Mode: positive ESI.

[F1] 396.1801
very strong (70-100%): m/z 263.1066 [C18H15O2+]; 336.1596 [C21H22NO3+]
strong (30-70%): m/z 303.1386 [C21H19O2+]; 318.1492 [C21H20NO2+]; 319.1598; 364.1541 [C22H22NO4+]
medium (10-30%): m/z 211.1124 [C15H15O+]; 264.1103; 265.1225 [C18H17O2+]; 316.1330 [C21H18NO2+]; 337.1649; 346.1437 [C22H20NO3+]; 378.1696; 396.1797 [C23H26NO5+ (precursor)]
Interpretation: C23H26NO5+; most likely C23H25NO5 as [M+H]+. No structure assigned. Eluted at 9.3 min.

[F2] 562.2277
very strong (70-100%): m/z 196.0607 [C9H10NO4+]
strong (30-70%): m/z 117.0550 [C5H9O3+]; 214.0711 [C9H12NO5+]; 256.0813; 335.2368 [C24H31O+]; 466.2043; 484.2125 [C27H32O8+•]; 502.2241
medium (10-30%): m/z 185.1328 [C14H17+]; 213.1275 [C15H17O+]; 255.1378 [C17H19O2+]; 336.1596 [C21H22NO3+]; 410.2689; 483.2062
Interpretation: Tentative composition C28H36NO11+. Eluted at 9.3 min.

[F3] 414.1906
very strong (70-100%): m/z 185.1329 [C14H17+]; 265.1223 [C18H17O2+]; 336.1596 [C21H22NO3+]
strong (30-70%): m/z 211.1120 [C15H15O+]; 213.1275 [C15H17O+]; 237.1269; 239.1064; 241.1223 [C16H17O2+]; 263.1064 [C18H15O2+]; 318.1494 [C21H20NO2+]; 320.1660 [C21H22NO2+]; 354.1695; 364.1541 [C22H22NO4+]; 382.1643
Interpretation: C23H28NO6+; most likely C23H27NO6 as [M+H]+. No structure assigned. Eluted at 9.3 min.

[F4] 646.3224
very strong (70-100%): m/z 84.0816 [C5H10N+]
medium (10-30%): m/z 140.0709 [C7H10NO2+]; 259.1442 [C15H19N2O2+]
weak (0-10%): m/z 112.0761 [C6H10NO+]; 120.0811 [C8H10N+]; 130.0655 [C9H8N+]; 134.0969 [C9H12N+]; 144.1024 [C7H14NO2+]; 158.0838; 160.0758 [C10H10NO+]; 199.1080 [C9H15N2O3+]; 255.1703 [C13H23N2O3+]; 283.1651; 395.1920
Interpretation: C35H44N5O7+; most likely C35H43N5O7 as [M+H]+. No structure assigned. Class: Carboxylic acids and derivatives. Eluted at 9.4 min.
Candidates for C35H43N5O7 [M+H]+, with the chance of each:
  0.14 apicidin F, COn1cc(CC2N=C(O)C(CCCCCC(=O)O)N=C(O)C3CCCCN3C(=O)C(Cc3ccccc3)N=C2O)c2ccccc21
  0.86 other

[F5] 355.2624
very strong (70-100%): m/z 355.2632 [C24H35O2+ (precursor)]
strong (30-70%): m/z 105.0706 [C8H9+]; 157.1013 [C12H13+]; 165.0548; 339.0865
medium (10-30%): m/z 81.0708 [C6H9+]; 95.0863 [C7H11+]; 101.0604 [C5H9O2+]; 135.1173 [C10H15+]; 147.1170 [C11H15+]; 161.1326 [C12H17+]; 185.1329 [C14H17+]; 315.0860; 324.0628
Interpretation: Tentative composition C24H35O2+. Eluted at 9.4 min.

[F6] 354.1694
very strong (70-100%): m/z 105.0705 [C8H9+]
strong (30-70%): m/z 101.0602 [C5H9O2+]; 157.1013 [C12H13+]; 159.1170 [C12H15+]; 185.1327 [C14H17+]; 196.1341 [C11H18NO2+]; 211.1119 [C15H15O+]; 213.1637 [C16H21+]; 293.1542 [C20H21O2+]; 325.0714; 335.2367; 336.1603 [C21H22NO3+]; 354.1667
medium (10-30%): m/z 133.1013 [C10H13+]
Interpretation: Tentative composition C21H24NO4+. Eluted at 9.4 min.

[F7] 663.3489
very strong (70-100%): m/z 84.0816 [C5H10N+]
medium (10-30%): m/z 140.0710 [C7H10NO2+]; 259.1442 [C15H19N2O2+]
weak (0-10%): m/z 85.0848; 112.0761 [C6H10NO+]; 120.0811 [C8H10N+]; 144.1022 [C7H14NO2+]; 158.0840; 160.0759 [C10H10NO+]; 231.1494 [C14H19N2O+]; 255.1702; 283.1653; 388.1873 [C20H26N3O5+]; 395.1936 [C18H27N4O6+]
Interpretation: Tentative composition C35H47N6O7+. Eluted at 9.4 min.

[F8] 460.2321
very strong (70-100%): m/z 213.1277 [C15H17O+]; 441.3114
strong (30-70%): m/z 241.1226 [C16H17O2+]; 336.1606; 398.1610 [C22H24NO6+]; 442.3150
medium (10-30%): m/z 157.1010 [C12H13+]; 185.0960 [C13H13O+]; 185.1326 [C14H17+]; 186.0766 [C8H12NO4+]; 214.1308; 273.1489 [C17H21O3+]; 308.1657 [C20H22NO2+]; 318.1482 [C18H22O5+•]
Interpretation: Tentative composition C25H34NO7+. Eluted at 9.4 min.

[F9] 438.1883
very strong (70-100%): m/z 438.1887 [C23H29NNaO6+ (precursor)]
medium (10-30%): m/z 274.1050 [C13H17NNaO4+]; 318.1494 [C21H20NO2+]; 436.1725
weak (0-10%): m/z 211.1128 [C15H15O+]; 263.1072 [C18H15O2+]; 269.1521 [C16H22NaO2+]; 275.1074; 300.1385 [C21H18NO+]; 319.1561 [C18H23O5+]; 328.1323; 346.1443; 378.1712 [C23H24NO4+]; 420.1777
Interpretation: C23H29NNaO6+; most likely C23H29NO6 as [M+Na]+. No structure assigned. Eluted at 9.5 min.
Candidates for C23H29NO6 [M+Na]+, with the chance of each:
  0.13 CC=C(C=C(C)C=C(C)C=CC=C(C)C(=O)C1C(=O)NC2(O)CCOC12)C(=O)OC
  0.87 other

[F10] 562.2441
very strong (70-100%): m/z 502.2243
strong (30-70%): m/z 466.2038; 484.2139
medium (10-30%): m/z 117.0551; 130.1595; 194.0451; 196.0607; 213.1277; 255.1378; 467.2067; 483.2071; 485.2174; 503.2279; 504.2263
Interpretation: Neutral losses: C2H4O2 to 502.2243. Fragments with one fitting formula: 130.1595 C8H20N+, 117.0551 C5H9O3+. Eluted at 9.3 min.

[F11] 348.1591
very strong (70-100%): m/z 290.1540 [C20H20NO+]; 320.1647 [C21H22NO2+]
strong (30-70%): m/z 247.1484 [C19H19+]; 333.1362 [C21H19NO3+•]; 348.1595 [C22H22NO3+ (precursor)]
medium (10-30%): m/z 165.0913 [C10H13O2+]; 166.0945; 245.1327 [C19H17+]; 249.1275 [C18H17O+]; 262.1591 [C19H20N+]; 288.1383 [C20H18NO+]; 302.1538 [C21H20NO+]; 321.1684; 334.1391
Interpretation: Tentative composition C22H22NO3+. Eluted at 9.3 min.

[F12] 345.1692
very strong (70-100%): m/z 165.0912 [C10H13O2+]
strong (30-70%): m/z 139.0756 [C8H11O2+]
medium (10-30%): m/z 83.0499 [C5H7O+]; 166.0945; 181.0862 [C10H13O3+]
weak (0-10%): m/z 109.0289 [C6H5O2+]; 263.1065 [C18H15O2+]; 318.1490
Interpretation: C20H25O5+; most likely C20H24O5 as [M+H]+. No structure assigned. Eluted at 9.3 min.

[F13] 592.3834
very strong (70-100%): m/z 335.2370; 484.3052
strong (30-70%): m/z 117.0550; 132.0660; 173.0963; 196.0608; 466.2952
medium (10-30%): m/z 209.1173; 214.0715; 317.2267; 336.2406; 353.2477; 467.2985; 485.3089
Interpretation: Fragments with one fitting formula: 132.0660 C5H10NO3+, 117.0550 C5H9O3+. Eluted at 9.4 min.

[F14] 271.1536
very strong (70-100%): m/z 71.0865 [C5H11+]
strong (30-70%): m/z 101.0240 [C4H5O3+]; 101.0604 [C5H9O2+]
medium (10-30%): m/z 73.0658 [C4H9O+]; 81.0708 [C6H9+]; 95.0863 [C7H11+]; 137.1328 [C10H17+]; 155.0703 [C8H11O3+]; 155.1431 [C10H19O+]; 195.1383 [C12H19O2+]; 211.1119; 213.1274; 241.1223; 271.1544 [C14H23O5+ (precursor)]
Interpretation: Tentative composition C14H23O5+. Eluted at 9.5 min.

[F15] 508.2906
very strong (70-100%): m/z 117.0551 [C5H9O3+]
strong (30-70%): m/z 209.1170
medium (10-30%): m/z 135.0809 [C9H11O+]; 173.0964 [C12H13O+]; 251.1279 [C14H19O4+]; 319.2422 [C24H31+]; 337.2525 [C24H33O+]; 412.2849 [C26H38NO3+]
weak (0-10%): m/z 76.0403; 118.0583; 191.1069 [C12H15O2+]; 227.1431 [C16H19O+]; 338.2567; 413.2877
Interpretation: C27H42NO8+; most likely C27H38O8 as [M+NH4]+. No structure assigned. Class: Benzene and substituted derivatives. Eluted at 9.4 min.

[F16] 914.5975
very strong (70-100%): m/z 412.2846 [C26H38NO3+]
strong (30-70%): m/z 337.2527 [C24H33O+]
medium (10-30%): m/z 319.2422 [C24H31+]; 338.2560; 413.2879
weak (0-10%): m/z 76.0402 [C2H6NO2+]; 158.0812 [C7H12NO3+]; 209.1326 [C16H17+]; 227.1435 [C16H19O+]; 320.2462
Interpretation: Tentative composition C52H84NO12+. Eluted at 9.2 min.

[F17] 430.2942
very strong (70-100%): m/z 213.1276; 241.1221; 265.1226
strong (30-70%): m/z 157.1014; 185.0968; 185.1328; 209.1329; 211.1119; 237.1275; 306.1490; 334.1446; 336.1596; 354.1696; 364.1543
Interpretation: [M+H-2H2O]+ of C26H43NO6; a weak lead is glycocholic acid, CC(CCC(=O)NCC(=O)O)C1CCC2C3C(O)CC4CC(O)CCC4(C)C3CC(O)C12C or something close to it. Much of the strong signal is not assigned to this ion. Eluted at 9.3 min.

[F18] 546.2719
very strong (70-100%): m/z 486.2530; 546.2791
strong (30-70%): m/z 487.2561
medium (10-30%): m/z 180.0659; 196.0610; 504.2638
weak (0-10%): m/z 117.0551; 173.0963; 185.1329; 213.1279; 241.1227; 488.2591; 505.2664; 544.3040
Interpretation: Neutral losses: C2H2O to 504.2638, C2H4O2 to 486.2530. Fragments with one fitting formula: 117.0551 C5H9O3+. Eluted at 9.2 min.

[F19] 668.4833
very strong (70-100%): m/z 132.1024 [C6H14NO2+]; 280.2273 [C17H30NO2+]; 326.2327 [C18H32NO4+]
strong (30-70%): m/z 86.0972 [C5H12N+]; 128.1075 [C7H14NO+]; 156.1021 [C8H14NO2+]; 308.2222 [C18H30NO3+]
medium (10-30%): m/z 153.1274 [C10H17O+]; 174.1125 [C8H16NO3+]; 281.2308; 327.2364
weak (0-10%): m/z 309.2246; 372.1788 [C16H26N3O7+]; 496.1977
Interpretation: Tentative composition C36H66N3O8+. This ion alone may not settle the call. Eluted at 9.4 min.

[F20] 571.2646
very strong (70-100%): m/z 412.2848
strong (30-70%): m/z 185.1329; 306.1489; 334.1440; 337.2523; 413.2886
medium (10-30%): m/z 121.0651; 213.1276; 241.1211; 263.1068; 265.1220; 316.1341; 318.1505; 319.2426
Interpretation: Fragments with one fitting formula: 121.0651 C8H9O+. Eluted at 9.5 min.

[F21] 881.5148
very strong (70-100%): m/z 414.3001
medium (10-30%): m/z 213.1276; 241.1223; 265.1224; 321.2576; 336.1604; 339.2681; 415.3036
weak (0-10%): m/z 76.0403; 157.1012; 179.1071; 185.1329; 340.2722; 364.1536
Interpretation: Fragments with one fitting formula: 157.1012 C12H13+, 76.0403 C2H6NO2+. Eluted at 9.5 min.

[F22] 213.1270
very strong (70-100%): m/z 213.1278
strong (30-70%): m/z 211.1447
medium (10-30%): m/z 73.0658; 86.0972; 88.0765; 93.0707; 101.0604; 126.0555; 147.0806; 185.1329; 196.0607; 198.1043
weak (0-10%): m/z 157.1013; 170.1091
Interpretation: Neutral losses: CO to 185.1329. Fragments with one fitting formula: 157.1013 C12H13+, 93.0707 C7H9+, 73.0658 C4H9O+. Eluted at 9.3 min.

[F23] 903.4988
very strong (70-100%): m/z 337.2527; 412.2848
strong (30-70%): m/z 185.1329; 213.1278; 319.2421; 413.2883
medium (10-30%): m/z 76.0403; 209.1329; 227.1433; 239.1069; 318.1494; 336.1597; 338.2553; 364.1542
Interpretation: Fragments with one fitting formula: 76.0403 C2H6NO2+. Eluted at 9.2 min.

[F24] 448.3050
very strong (70-100%): m/z 337.2526 [C24H33O+]
strong (30-70%): m/z 76.0403 [C2H6NO2+]; 185.1328 [C14H17+]; 209.1329 [C16H17+]; 213.1278 [C15H17O+]; 227.1432 [C16H19O+]; 319.2422 [C24H31+]; 412.2846 [C26H38NO3+]
medium (10-30%): m/z 158.0816 [C7H12NO3+ (piece *C(C)CCC(=O)NCC(=O)O)]; 213.1636 [C16H21+]; 237.1275 [C17H17O+]; 265.1224; 338.2558; 413.2879
Interpretation: Likely glycocholic acid, CC(CCC(=O)NCC(=O)O)C1CCC2C3C(O)CC4CC(O)CCC4(C)C3CC(O)C12C (C26H43NO6, [M+H-H2O]+). Class: Steroids and steroid derivatives. Eluted at 9.2 min.
Candidates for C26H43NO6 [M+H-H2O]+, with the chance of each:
  0.77 glycocholic acid, CC(CCC(=O)NCC(=O)O)C1CCC2C3C(O)CC4CC(O)CCC4(C)C3CC(O)C12C
  0.05 CC(CCC(=O)NCC(=O)O)C1CCC2C3(O)CCC4CC(O)CCC4(C)C3CC(O)C12C
  0.18 other

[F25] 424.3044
very strong (70-100%): m/z 371.2580 [C24H35O3+]
medium (10-30%): m/z 335.2372 [C24H31O+]; 353.2475 [C24H33O2+]; 372.2614
weak (0-10%): m/z 354.2507
Interpretation: Likely 3-Dehydrocholic acid, CC(CCC(=O)O)C1CCC2C3C(O)CC4CC(=O)CCC4(C)C3CC(O)C12C or a close isomer (C24H38O5, [M+NH4]+). Eluted at 9.3 min.
Candidates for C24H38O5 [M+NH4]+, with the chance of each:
  0.31 3-Dehydrocholic acid, CC(CCC(=O)O)C1CCC2C3C(O)CC4CC(=O)CCC4(C)C3CC(O)C12C
  0.69 other

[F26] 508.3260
very strong (70-100%): m/z 117.0550 [C5H9O3+]
strong (30-70%): m/z 209.1178 [C12H17O3+]; 337.2526; 412.2845 [C26H38NO3+]
medium (10-30%): m/z 135.0808 [C9H11O+]; 173.0963 [C12H13O+]; 191.1070 [C12H15O2+]; 227.1433 [C16H19O+]; 251.1277 [C14H19O4+]; 319.2423; 413.2885
weak (0-10%): m/z 76.0403 [C2H6NO2+]; 158.0813 [C7H12NO3+]; 338.2563
Interpretation: Tentative composition C28H46NO7+. Eluted at 9.4 min.

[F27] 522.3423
very strong (70-100%): m/z 337.2529; 412.2848 [C26H38NO3+]
strong (30-70%): m/z 90.0922 [C4H12NO+]; 135.0809 [C9H11O+]; 209.1170 [C12H17O3+]; 338.2561; 355.2633 [C24H35O2+]; 430.2954 [C26H40NO4+]
medium (10-30%): m/z 76.0403 [C2H6NO2+]; 191.1069 [C12H15O2+]; 318.1489; 319.2424; 413.2879; 431.2985
Interpretation: C29H48NO7+; most likely C29H47NO7 as [M+H]+. No structure assigned. Class: Steroids and steroid derivatives. Eluted at 9.3 min.

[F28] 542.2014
very strong (70-100%): m/z 185.1330 [C14H17+]; 265.1230 [C18H17O2+]; 318.1497 [C21H20NO2+]
strong (30-70%): m/z 115.0759 [C6H11O2+]; 117.0552 [C5H9O3+]; 135.0807 [C9H11O+]; 211.1117 [C15H15O+]; 213.1279 [C15H17O+]; 227.0845; 229.0808; 239.1070 [C16H15O2+]; 263.1070 [C18H15O2+]; 336.1607 [C21H22NO3+]; 346.1442 [C22H20NO3+]
Interpretation: C28H32NO10+; most likely C28H31NO10 as [M+H]+. No structure assigned. Eluted at 9.4 min.

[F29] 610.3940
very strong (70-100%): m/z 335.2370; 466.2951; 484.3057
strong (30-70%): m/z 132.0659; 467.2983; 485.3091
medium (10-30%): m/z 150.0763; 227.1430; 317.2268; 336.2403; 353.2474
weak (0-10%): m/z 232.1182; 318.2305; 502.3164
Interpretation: Fragments with one fitting formula: 132.0659 C5H10NO3+. Eluted at 9.4 min.

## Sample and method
Organism: Fusarium fujikuroi
MS platform: Q Exactive
Study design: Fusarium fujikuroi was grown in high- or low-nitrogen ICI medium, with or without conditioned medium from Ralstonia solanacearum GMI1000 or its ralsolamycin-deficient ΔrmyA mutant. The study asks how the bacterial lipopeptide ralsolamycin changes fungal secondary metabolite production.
Material: culture extract
Treatment: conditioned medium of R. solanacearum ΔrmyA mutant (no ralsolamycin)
Medium: low-nitrogen ICI medium (6 mM NH4NO3)
Study: Fusarium
